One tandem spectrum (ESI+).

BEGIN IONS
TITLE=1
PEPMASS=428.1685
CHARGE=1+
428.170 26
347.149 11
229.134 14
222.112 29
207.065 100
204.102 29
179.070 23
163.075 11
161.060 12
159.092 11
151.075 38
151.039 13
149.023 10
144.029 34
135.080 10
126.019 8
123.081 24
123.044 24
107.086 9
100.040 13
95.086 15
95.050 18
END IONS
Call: By mass alone: 159.092 C10H11N2+, 126.019 C5H4NO3+, 107.086 C8H11+, 100.040 C4H6NO2+, 95.086 C7H11+, 95.050 C6H7O+. Candidate ion formulas, none certain: C18H26N3O9+ (100% of fragment height). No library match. It comes off at 383 s.

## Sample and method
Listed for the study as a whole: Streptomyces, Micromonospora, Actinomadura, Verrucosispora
Instrument: Q Exactive
Study design: Marine actinomycete strains isolated from sediments were cultured under identical conditions and their ethyl acetate crude extracts profiled by untargeted LC-MS/MS. The study compares metabolite profiles across strains and genera to assess the influence of taxonomy.
Strain: PTE-025
Material: bacterial culture crude extract
Extract: ethyl acetate
Medium: medium A1
Time: 7 days
Method: Q Exactive, C18, positive mode
Project: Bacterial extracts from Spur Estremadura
